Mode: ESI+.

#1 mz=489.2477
**DOMINANT** 489.2480 [precursor]
**MAJOR** 119.0857 [C9H11+] 133.1013 [C10H13+] 107.0855 [C8H11+] 121.1013 [C9H13+] 93.0700 [C7H9+]
**MINOR** 171.1169 [C13H15+] 457.2246 187.1121 [C13H15O+] 173.0964 [C12H13O+] 95.0855 [C7H11+] 159.0802 [C11H11O+] 157.1016 [C12H13+] 211.1122 [C15H15O+] 411.2151 109.1013 [C8H13+] 135.0806 [C9H11O+] 203.1073 [C13H15O2+] 175.1120 [C12H15O+] 147.1173 [C11H15+] 109.0652 [C7H9O+] 197.1325 [C15H17+] 145.1015 [C11H13+] 337.1813 81.0700 [C6H9+] 219.1013 [C13H15O3+] 199.1117 [C14H15O+] 283.1352
What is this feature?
Tentative composition C27H37O8+. Estimated probability 0.81. It comes off at 591 s.
Structure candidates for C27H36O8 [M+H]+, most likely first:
- Straital B, CC(=O)OC1COC2OC3C(C(C=O)=CC(O)C4C5=C(C(C)C)CCC5(C)CCC34C)C2(O)C1=O (19%)
- none of these (81%)

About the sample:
Source given for the study: environmental samples
Instrument: Q Exactive
Sample: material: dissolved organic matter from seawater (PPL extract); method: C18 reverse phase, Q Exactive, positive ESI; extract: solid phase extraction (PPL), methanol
Title: Lab ETNP 2017 and 2018
Keywords: DOM, marine metabolomes
Accession: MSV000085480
